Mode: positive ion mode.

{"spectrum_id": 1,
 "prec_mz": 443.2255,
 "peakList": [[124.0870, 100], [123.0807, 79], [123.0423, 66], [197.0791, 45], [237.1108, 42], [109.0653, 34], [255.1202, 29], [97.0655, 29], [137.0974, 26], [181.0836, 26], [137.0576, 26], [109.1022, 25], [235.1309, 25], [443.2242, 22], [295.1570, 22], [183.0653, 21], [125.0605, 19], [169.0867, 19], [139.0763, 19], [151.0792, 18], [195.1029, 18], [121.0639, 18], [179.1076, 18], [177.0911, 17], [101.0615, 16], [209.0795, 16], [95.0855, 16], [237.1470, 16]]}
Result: Small ions: 109.1022 C8H13+, 101.0615 C5H9O2+. Formula candidates: C22H35O9+ (score 0.48, explains 92%). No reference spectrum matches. Retention time: 11.2 min.

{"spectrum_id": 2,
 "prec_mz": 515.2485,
 "peakList": [[123.0429, 100], [124.0867, 66, "C6H10N3+"], [255.1218, 59], [237.1097, 59], [181.0844, 57], [137.0579, 56], [97.0663, 53, "C6H9O+"], [123.0810, 49], [197.0789, 47], [99.0450, 37, "C5H7O2+"], [267.1212, 35], [195.0993, 34], [137.0976, 34, "C9H13O+"], [139.0733, 34], [209.0770, 33], [183.0631, 31], [193.0850, 31], [109.1009, 30, "C8H13+"], [251.1265, 29], [169.0882, 29], [295.1543, 28], [513.2693, 28], [515.2487, 28, "precursor"], [153.0927, 27, "C9H13O2+"], [179.1055, 27], [111.0832, 26], [253.1428, 25], [325.1618, 24]]}
Result: Ion formula probably C21H35N6O9+. The call may need more than this one scan. Estimated probability 0.60. Retention time: 11.0 min.

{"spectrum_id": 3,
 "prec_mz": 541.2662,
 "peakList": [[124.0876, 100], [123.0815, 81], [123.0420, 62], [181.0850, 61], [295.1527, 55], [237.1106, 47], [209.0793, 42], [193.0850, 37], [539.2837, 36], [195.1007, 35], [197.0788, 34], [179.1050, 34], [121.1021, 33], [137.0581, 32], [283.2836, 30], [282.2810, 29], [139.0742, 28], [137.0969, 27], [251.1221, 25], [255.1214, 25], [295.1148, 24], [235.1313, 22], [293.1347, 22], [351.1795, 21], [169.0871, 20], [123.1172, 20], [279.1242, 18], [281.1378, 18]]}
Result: Small ions: 121.1021 C9H13+. No confident formula. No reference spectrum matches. Retention time: 11.1 min.

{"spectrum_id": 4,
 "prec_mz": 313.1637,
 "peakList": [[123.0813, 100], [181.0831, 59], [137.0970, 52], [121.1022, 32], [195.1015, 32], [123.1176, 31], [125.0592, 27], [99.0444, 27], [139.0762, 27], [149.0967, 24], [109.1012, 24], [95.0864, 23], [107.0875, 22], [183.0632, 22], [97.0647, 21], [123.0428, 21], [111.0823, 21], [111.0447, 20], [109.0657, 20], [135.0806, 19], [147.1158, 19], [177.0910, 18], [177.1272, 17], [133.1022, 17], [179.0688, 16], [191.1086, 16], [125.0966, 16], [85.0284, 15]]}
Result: Mass differences fit C6H12O6 to 133.1022. Small ions: 123.1176 C9H15+, 121.1022 C9H13+, 111.0823 C7H11O+, 95.0864 C7H11+. No confident formula. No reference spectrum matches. Retention time: 11.1 min.

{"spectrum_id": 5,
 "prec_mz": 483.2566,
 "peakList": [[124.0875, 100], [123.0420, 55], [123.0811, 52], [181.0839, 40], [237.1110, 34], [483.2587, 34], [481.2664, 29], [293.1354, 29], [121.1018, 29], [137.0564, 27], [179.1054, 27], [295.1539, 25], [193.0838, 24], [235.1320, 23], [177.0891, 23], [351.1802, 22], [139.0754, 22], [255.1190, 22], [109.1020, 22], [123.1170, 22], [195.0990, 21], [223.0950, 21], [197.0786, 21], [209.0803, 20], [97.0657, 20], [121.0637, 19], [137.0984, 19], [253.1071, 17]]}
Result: Small ions: 121.1018 C9H13+, 109.1020 C8H13+. Formula candidates: C23H40NaO9+ (score 0.12, explains 95%). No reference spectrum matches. Retention time: 10.7 min.

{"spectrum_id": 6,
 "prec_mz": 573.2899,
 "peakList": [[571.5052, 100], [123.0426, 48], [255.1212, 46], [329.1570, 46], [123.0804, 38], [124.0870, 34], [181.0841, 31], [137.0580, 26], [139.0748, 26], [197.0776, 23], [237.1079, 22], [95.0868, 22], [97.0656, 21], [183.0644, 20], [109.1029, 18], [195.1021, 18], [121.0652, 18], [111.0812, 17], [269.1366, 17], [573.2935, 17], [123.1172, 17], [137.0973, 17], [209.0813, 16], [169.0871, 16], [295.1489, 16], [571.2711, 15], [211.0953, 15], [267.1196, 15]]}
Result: Small ions: 123.1172 C9H15+, 109.1029 C8H13+, 95.0868 C7H11+. No confident formula. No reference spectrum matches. Retention time: 11.0 min.

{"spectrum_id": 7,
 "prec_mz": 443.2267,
 "peakList": [[123.0420, 100], [123.0817, 79], [237.1103, 56], [255.1213, 52], [181.0847, 46], [223.0955, 43], [124.0877, 41], [197.0797, 40], [209.0787, 40], [139.0764, 35, "C8H11O2+"], [137.0963, 32, "C9H13O+"], [179.1053, 31], [239.0891, 30], [253.1041, 27, "C11H18NaO5+"], [183.0620, 26], [137.0576, 26], [295.1573, 26], [97.0653, 25, "C6H9O+"], [177.0896, 24], [193.0857, 24], [195.1004, 24], [179.0693, 23], [109.1040, 22], [251.1282, 22], [153.0925, 21, "C9H13O2+"], [101.0606, 20, "C5H9O2+"], [235.1321, 20], [99.0450, 20, "C5H7O2+"]]}
Result: Ion formula probably C20H36NaO9+. A better scan would help confirm this. Estimated probability 0.70. Retention time: 10.7 min.

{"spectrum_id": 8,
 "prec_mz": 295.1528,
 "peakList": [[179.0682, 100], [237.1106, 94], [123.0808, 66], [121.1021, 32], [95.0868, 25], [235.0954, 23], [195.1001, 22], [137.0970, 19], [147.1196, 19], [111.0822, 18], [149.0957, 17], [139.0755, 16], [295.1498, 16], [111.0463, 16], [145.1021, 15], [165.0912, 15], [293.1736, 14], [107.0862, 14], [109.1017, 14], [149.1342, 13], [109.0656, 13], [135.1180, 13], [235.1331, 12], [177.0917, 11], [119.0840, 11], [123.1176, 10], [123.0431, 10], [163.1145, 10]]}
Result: Mass differences fit C6H10O4 to 149.0957. Formula candidates: C16H23O5+ (score 0.69, explains 88%). Top candidate: [M+H]+ of C16H22O5. Assuming C16H23O5+: assigned ions: 235.0954 C13H15O4+, 165.0912 C10H13O2+, 149.1342 C11H17+, 149.0957 C10H13O+, 145.1021 C11H13+, 139.0755 C8H11O2+, 137.0970 C9H13O+, 135.1180 C10H15+, 123.1176 C9H15+, 121.1021 C9H13+, 119.0840 C9H11+, 111.0822 C7H11O+, 109.1017 C8H13+, 109.0656 C7H9O+, 107.0862 C8H11+, 95.0868 C7H11+. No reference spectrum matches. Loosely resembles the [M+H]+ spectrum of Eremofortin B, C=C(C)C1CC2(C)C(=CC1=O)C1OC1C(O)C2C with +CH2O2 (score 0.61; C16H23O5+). Retention time: 10.9 min.

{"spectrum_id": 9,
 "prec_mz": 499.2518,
 "peakList": [[124.0873, 100], [123.0418, 94], [123.0808, 72], [255.1198, 60], [181.0839, 58], [195.0990, 52], [237.1106, 42], [179.0666, 37], [197.0785, 34], [209.0783, 30], [235.1311, 29], [193.0832, 29], [295.1519, 28], [179.1058, 28], [251.1251, 28], [139.0747, 27], [183.0621, 26], [121.0625, 26], [137.0585, 26], [123.1185, 23, "C9H15+"], [109.1021, 23, "C8H13+"], [109.0645, 22, "C7H9O+"], [97.0659, 22, "C6H9O+"], [211.0922, 21, "C9H16NaO4+"], [125.0941, 19], [163.0747, 19], [223.0929, 19, "C10H16NaO4+"], [207.1000, 18]]}
Result: Ion formula probably C23H40NaO10+. Estimated probability 0.56. Retention time: 11.1 min.

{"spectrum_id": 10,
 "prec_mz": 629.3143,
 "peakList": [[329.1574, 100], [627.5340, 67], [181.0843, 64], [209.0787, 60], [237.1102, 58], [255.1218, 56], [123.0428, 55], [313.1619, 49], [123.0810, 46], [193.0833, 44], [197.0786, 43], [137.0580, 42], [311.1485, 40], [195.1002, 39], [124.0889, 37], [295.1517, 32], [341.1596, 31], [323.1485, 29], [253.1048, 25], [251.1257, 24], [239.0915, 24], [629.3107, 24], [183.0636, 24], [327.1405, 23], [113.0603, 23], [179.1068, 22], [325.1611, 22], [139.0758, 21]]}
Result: No confident formula. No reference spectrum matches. Retention time: 10.8 min.

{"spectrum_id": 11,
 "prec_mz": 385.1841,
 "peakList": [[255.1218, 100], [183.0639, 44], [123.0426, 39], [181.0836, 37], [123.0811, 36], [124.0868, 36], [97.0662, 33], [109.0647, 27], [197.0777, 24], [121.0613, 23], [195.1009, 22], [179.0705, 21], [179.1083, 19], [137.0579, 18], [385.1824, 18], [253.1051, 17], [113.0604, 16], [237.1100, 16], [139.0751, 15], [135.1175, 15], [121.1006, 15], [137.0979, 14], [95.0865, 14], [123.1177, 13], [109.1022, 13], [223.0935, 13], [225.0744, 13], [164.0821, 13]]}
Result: Small ions: 135.1175 C10H15+, 123.1177 C9H15+, 109.1022 C8H13+, 95.0865 C7H11+. No confident formula. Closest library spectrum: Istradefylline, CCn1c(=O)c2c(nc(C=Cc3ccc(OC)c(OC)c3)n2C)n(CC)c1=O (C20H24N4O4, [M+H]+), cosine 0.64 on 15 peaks; too weak to name it. Retention time: 10.8 min.

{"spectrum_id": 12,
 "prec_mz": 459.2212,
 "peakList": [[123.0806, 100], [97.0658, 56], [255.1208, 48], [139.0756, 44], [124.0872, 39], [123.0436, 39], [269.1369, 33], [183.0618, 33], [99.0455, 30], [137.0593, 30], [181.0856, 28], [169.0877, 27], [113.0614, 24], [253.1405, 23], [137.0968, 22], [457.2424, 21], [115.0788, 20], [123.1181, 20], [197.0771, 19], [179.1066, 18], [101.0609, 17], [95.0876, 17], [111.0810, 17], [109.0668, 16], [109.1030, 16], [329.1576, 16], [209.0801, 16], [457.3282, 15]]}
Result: Small ions: 123.1181 C9H15+, 113.0614 C6H9O2+. No confident formula. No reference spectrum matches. Retention time: 11.1 min.

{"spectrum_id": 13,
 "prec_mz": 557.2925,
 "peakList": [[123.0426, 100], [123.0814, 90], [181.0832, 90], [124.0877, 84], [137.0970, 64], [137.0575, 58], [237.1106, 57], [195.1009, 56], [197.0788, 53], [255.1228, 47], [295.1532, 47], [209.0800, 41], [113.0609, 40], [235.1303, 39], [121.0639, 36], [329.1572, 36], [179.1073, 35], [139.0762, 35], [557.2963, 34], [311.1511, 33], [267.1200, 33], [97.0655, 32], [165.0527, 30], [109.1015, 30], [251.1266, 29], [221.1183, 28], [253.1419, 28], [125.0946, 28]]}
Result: Formula candidates: C26H46NaO11+ (score 0.13, explains 100%). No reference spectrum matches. Retention time: 11.0 min.

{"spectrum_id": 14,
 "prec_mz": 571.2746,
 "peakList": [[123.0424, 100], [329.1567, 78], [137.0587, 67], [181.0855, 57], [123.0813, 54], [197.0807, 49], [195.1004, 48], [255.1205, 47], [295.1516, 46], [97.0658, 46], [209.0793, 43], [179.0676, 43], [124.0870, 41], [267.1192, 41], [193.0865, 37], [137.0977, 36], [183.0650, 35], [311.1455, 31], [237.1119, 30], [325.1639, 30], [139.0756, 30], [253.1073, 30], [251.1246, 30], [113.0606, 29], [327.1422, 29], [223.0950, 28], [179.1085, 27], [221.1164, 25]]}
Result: Small ions: 137.0977 C9H13O+. Formula candidates: C28H43O12+ (score 0.31, explains 95%). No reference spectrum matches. Retention time: 10.8 min.

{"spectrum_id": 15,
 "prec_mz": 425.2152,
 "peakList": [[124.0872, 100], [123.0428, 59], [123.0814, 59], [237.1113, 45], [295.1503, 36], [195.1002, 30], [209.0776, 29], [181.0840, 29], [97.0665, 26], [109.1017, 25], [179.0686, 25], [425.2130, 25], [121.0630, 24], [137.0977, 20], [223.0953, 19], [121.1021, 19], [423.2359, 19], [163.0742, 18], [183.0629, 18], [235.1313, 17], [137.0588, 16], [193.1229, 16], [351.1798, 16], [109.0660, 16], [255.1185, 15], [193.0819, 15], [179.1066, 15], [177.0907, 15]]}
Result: Small ions: 137.0977 C9H13O+, 121.1021 C9H13+, 109.1017 C8H13+, 97.0665 C6H9O+. Formula candidates: C22H33O8+ (score 0.42, explains 91%); C20H34NaO8+ (score 0.13, explains 96%). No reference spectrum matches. Retention time: 10.9 min.

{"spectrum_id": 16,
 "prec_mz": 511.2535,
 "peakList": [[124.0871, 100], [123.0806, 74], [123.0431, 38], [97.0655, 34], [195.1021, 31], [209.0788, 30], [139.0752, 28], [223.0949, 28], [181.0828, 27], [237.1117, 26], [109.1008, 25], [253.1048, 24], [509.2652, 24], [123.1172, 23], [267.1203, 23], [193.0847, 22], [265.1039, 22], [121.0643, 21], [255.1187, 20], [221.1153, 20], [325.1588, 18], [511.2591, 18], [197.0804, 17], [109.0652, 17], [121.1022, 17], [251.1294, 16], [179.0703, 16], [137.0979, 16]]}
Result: Small ions: 121.1022 C9H13+. Formula candidates: C26H39O10+ (score 0.28, explains 91%). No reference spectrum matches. Retention time: 11.2 min.

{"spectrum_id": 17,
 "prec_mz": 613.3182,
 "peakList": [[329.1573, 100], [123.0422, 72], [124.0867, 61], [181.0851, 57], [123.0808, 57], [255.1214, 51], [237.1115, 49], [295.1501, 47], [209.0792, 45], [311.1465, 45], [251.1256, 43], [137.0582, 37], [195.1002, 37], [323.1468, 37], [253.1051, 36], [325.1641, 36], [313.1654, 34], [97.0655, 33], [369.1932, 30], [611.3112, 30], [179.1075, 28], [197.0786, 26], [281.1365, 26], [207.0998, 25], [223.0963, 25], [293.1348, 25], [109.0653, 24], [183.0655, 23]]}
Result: Formula candidates: C31H49O12+ (score 0.16, explains 100%); C38H45O7+ (score 0.12, explains 96%). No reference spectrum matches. Retention time: 11.1 min.

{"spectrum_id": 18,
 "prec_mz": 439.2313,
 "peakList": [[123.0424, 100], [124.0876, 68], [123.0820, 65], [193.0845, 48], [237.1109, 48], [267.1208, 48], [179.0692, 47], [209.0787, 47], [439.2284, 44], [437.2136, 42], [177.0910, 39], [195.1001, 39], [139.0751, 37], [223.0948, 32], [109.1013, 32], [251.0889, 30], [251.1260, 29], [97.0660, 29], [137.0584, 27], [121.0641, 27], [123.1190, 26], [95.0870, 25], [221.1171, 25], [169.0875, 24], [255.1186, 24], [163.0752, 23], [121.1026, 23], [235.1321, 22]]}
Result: Small ions: 121.1026 C9H13+, 95.0870 C7H11+. Formula candidates: C23H35O8+ (score 0.31, explains 96%). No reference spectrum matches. Retention time: 10.7 min.

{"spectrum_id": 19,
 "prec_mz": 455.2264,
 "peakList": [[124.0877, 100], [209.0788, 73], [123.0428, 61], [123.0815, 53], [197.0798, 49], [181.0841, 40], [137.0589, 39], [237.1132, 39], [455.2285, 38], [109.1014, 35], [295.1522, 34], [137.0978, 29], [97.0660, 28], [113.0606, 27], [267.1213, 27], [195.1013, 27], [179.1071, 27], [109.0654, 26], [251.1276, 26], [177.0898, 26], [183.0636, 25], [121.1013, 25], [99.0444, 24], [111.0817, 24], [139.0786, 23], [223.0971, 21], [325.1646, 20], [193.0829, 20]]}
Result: Small ions: 137.0978 C9H13O+. Formula candidates: C23H35O9+ (score 0.30, explains 100%). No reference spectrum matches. Retention time: 11.2 min.

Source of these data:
Source: Homo sapiens
Acquired on: maXis
Preparation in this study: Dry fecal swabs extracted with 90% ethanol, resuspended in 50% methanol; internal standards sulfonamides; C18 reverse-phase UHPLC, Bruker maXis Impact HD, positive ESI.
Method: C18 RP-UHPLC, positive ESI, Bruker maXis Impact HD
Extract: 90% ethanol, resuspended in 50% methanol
Material: feces (swab extract)
Data set: feeding study
Tags: human, fecal, swab wash test
